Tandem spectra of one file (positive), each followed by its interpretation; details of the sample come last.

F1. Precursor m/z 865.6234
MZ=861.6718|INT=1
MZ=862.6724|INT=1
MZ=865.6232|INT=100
Ion formula probably C44H90NaO14+. This ion alone may not settle the call. tR 8.1 min.

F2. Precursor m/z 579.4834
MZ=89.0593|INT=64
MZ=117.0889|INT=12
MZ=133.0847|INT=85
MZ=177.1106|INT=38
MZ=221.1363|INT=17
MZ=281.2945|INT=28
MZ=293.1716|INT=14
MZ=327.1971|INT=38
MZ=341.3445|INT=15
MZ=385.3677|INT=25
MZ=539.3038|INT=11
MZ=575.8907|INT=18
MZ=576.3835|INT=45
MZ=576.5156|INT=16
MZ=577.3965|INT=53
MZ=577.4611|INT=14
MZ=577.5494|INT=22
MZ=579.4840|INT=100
Ion formula probably C32H67O8+. tR 8.3 min.

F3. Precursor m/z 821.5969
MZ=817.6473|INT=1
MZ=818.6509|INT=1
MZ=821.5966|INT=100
Ion formula probably C42H86NaO13+. This ion alone may not settle the call. tR 8.2 min.

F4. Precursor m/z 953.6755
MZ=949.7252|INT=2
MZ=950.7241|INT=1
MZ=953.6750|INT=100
Ion formula probably C48H98NaO16+. This ion alone may not settle the call. tR 8.1 min.

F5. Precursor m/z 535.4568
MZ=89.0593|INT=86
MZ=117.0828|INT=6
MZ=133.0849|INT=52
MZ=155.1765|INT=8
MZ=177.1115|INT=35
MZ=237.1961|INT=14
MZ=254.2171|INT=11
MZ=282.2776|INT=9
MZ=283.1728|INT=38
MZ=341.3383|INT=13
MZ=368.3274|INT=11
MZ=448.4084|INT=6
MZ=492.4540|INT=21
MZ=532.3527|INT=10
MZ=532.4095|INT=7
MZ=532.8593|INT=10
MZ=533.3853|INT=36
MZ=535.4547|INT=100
Ion formula probably C30H63O7+. A better scan would help confirm this. tR 8.3 min.
Chance of each structure for C30H62O7 [M+H]+: CCCCCCCCCCCCCCCCCCOCCOCCOCCOCCOCCOCCO: 0.24; CCCCCCCCCCOCCOCCOCCOCCOCCOCCOCCCCCCCC: 0.03; other: 0.73

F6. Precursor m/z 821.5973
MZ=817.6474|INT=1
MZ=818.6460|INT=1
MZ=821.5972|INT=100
Ion formula probably C42H86NaO13+. This ion alone may not settle the call. tR 8.2 min.

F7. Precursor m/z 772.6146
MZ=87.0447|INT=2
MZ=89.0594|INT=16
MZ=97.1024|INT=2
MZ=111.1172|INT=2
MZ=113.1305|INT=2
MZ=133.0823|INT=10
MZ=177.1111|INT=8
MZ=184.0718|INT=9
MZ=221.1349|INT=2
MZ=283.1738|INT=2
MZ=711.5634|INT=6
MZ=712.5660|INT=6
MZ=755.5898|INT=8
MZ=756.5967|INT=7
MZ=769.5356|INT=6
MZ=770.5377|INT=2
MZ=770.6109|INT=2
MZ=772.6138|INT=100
Fragments with one fitting formula: 111.1172 C8H15+, 89.0594 C4H9O2+. tR 8.2 min.

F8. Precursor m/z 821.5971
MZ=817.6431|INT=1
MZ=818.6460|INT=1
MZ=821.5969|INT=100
Ion formula probably C42H86NaO13+. This ion alone may not settle the call. tR 8.2 min.

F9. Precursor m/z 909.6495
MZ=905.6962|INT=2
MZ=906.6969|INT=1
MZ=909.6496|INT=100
Ion formula probably C46H94NaO15+. This ion alone may not settle the call. tR 8.1 min.

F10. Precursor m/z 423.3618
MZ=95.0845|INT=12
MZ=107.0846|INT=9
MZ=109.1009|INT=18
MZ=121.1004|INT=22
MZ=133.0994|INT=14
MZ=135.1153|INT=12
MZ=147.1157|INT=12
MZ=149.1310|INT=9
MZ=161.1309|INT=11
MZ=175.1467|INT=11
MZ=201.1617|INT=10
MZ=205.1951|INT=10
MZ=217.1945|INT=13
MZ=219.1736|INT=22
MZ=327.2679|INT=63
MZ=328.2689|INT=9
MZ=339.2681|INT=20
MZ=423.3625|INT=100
C30H47O+; most likely C30H46O as [M+H]+. No structure assigned. tR 8.2 min.
Peak assignments: m/z 95.0845 C7H11+; m/z 107.0846 C8H11+; m/z 109.1009 C8H13+; m/z 121.1004 C9H13+; m/z 147.1157 C11H15+; m/z 205.1951 C15H25+; m/z 217.1945 C16H25+; m/z 219.1736 C15H23O+; m/z 327.2679 C23H35O+ (loss of C7H12); m/z 339.2681 C24H35O+ (loss of C6H12); m/z 423.3625 precursor

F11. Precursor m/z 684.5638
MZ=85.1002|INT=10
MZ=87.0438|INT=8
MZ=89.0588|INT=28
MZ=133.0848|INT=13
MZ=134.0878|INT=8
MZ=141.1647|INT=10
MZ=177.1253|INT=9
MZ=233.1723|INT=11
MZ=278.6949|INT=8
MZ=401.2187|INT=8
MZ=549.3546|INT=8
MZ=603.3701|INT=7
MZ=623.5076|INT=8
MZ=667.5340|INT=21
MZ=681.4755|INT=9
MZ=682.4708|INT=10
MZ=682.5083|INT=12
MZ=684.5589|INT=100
Ion formula C36H78NO10+; adduct and structure open. A better scan would help confirm this. tR 8.3 min.

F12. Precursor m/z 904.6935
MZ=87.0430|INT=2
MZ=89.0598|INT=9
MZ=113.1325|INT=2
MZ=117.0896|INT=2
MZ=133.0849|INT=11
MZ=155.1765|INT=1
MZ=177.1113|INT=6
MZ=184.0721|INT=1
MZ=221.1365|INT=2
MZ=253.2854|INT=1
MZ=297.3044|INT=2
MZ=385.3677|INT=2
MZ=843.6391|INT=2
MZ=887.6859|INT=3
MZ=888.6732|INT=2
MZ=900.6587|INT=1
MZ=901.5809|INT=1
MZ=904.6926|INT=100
Ion formula probably C46H98NO15+. tR 8.1 min.
Chance of each structure for C46H94O15 [M+NH4]+: CCCCCCCCCCCCCCCCCCOCCOCCOCCOCCOCCOCCOCCOCCOCCOCCOCCOCCOCCOCCO: 0.53; other: 0.47
Peak assignments: m/z 87.0430 C4H7O2+; m/z 89.0598 C4H9O2+; m/z 113.1325 C8H17+; m/z 133.0849 C6H13O3+; m/z 177.1113 C8H17O4+; m/z 184.0721 C9H12O4+•; m/z 385.3677 C24H49O3+; m/z 843.6391 C44H91O14+ (loss of C2H7NO); m/z 904.6926 precursor

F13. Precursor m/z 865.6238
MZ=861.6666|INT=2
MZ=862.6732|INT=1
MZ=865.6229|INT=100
Ion formula probably C44H90NaO14+. This ion alone may not settle the call. tR 8.2 min.

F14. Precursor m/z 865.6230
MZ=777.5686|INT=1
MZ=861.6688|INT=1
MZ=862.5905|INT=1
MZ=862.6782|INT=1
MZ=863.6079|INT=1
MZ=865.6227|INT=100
Ion formula probably C44H90NaO14+. This ion alone may not settle the call. tR 8.2 min.

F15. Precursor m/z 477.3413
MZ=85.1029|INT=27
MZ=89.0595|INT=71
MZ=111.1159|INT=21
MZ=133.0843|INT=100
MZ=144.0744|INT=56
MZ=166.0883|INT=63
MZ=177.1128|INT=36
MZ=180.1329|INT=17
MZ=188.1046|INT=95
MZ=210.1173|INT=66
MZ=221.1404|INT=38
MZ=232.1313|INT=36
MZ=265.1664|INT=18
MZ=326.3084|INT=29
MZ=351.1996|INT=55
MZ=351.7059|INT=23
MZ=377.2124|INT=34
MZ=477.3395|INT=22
Fragments with one fitting formula: 111.1159 C8H15+, 89.0595 C4H9O2+. tR 8.1 min.

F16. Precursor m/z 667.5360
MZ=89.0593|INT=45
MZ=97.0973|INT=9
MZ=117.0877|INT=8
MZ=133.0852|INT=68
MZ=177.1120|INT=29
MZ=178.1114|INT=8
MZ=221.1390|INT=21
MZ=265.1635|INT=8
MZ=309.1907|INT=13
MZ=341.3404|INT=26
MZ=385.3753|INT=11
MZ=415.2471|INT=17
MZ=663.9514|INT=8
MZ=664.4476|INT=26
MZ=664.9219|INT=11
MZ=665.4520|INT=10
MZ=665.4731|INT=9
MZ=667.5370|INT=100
C36H75O10+; most likely C36H74O10 as [M+H]+. No structure assigned. tR 8.3 min.
Chance of each structure for C36H74O10 [M+H]+: CCCCCCCCCCCCCCCCCCOCCOCCOCCOCCOCCOCCOCCOCCOCCO: 0.35; other: 0.65
Peak assignments: m/z 265.1635 C12H25O6+; m/z 309.1907 C14H29O7+; m/z 341.3404 C22H45O2+; m/z 667.5370 precursor

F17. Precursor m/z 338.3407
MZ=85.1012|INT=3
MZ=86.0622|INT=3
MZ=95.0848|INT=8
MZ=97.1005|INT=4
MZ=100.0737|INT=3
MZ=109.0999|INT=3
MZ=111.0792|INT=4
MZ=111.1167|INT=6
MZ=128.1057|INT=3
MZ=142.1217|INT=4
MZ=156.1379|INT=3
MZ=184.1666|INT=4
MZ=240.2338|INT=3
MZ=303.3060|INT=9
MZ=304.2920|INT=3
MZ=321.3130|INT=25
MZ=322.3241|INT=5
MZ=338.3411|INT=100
Ion formula probably C22H44NO+. tR 8.2 min.

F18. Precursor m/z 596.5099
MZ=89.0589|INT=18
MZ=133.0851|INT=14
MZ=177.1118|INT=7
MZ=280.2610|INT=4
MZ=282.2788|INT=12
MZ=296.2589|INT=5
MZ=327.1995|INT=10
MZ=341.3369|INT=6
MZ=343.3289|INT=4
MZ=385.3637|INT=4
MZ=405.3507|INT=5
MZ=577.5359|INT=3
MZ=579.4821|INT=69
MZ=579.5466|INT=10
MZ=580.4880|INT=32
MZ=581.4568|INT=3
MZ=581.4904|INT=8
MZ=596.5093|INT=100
C32H70NO8+; most likely C32H66O8 as [M+NH4]+. No structure assigned. tR 8.3 min.
Chance of each structure for C32H66O8 [M+NH4]+: CCCCCCCCCCCCCCCCCCOCCOCCOCCOCCOCCOCCOCCO: 0.44; other: 0.56
Peak assignments: m/z 282.2788 C18H36NO+; m/z 296.2589 C18H34NO2+; m/z 327.1995 C14H31O8+; m/z 579.4821 C32H67O8+ (loss of NH3); m/z 596.5093 precursor

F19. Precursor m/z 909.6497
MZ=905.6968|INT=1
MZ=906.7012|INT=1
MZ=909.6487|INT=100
Ion formula probably C46H94NaO15+. This ion alone may not settle the call. tR 8.1 min.

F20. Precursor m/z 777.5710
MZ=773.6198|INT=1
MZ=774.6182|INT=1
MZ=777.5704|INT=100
Ion formula probably C40H82NaO12+. This ion alone may not settle the call. tR 8.2 min.

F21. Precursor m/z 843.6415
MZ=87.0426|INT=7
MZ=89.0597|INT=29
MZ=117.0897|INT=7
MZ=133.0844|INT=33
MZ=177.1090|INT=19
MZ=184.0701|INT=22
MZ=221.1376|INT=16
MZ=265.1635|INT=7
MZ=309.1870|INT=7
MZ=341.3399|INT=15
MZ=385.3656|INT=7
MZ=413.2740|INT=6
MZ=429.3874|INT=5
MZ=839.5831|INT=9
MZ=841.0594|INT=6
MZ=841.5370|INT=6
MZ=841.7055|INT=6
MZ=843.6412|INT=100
Fragments with one fitting formula: 89.0597 C4H9O2+. tR 8.2 min.

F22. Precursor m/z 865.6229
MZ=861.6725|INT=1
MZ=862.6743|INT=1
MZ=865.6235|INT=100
Ion formula probably C44H90NaO14+. This ion alone may not settle the call. tR 8.2 min.

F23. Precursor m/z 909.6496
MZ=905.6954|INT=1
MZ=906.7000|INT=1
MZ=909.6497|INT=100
Ion formula probably C46H94NaO15+. This ion alone may not settle the call. tR 8.2 min.

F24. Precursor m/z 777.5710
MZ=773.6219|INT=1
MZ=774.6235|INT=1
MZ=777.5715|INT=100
Ion formula probably C40H82NaO12+. This ion alone may not settle the call. tR 8.2 min.

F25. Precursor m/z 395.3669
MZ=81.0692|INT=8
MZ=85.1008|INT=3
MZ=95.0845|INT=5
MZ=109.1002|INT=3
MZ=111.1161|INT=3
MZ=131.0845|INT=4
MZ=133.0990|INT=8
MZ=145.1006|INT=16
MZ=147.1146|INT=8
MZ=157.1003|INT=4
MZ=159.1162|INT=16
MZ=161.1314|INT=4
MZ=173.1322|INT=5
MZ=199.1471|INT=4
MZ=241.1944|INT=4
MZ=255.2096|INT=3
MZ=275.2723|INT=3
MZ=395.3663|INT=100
Ion formula probably C29H47+. Likely class: Steroids and steroid derivatives. tR 8.2 min.
Chance of each structure: Ikshusterol, CCC(CCC(C)C1CCC2C3C(O)C=C4CC(O)CCC4(C)C3CCC12C)C(C)C as [M+H-2H2O]+: 0.19; Stigmast-4-ene-3,6-diol, CCC(CCC(C)C1CCC2C3CC(O)C4=CC(O)CCC4(C)C3CCC12C)C(C)C as [M+H-2H2O]+: 0.04; CCC(CCC(C)C1CCC2C3C=CC4=CC=CCC4(C)C3CCC12C)C(C)C as [M+H]+: 0.04; other: 0.73
Peak assignments: m/z 81.0692 C6H9+; m/z 85.1008 C6H13+; m/z 95.0845 C7H11+; m/z 109.1002 C8H13+; m/z 111.1161 C8H15+; m/z 131.0845 C10H11+; m/z 145.1006 C11H13+; m/z 157.1003 C12H13+; m/z 159.1162 C12H15+; m/z 161.1314 C12H17+; m/z 173.1322 C13H17+; m/z 199.1471 C15H19+; m/z 241.1944 C18H25+; m/z 255.2096 C19H27+; m/z 275.2723 C20H35+; m/z 395.3663 precursor
